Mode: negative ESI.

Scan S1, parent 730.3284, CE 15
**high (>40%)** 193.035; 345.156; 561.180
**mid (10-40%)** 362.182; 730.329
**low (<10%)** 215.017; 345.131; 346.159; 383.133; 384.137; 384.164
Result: Formula candidates: C34H52NO16- (96% of fragment height). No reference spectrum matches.

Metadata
Study organism: Homo sapiens
Dataset: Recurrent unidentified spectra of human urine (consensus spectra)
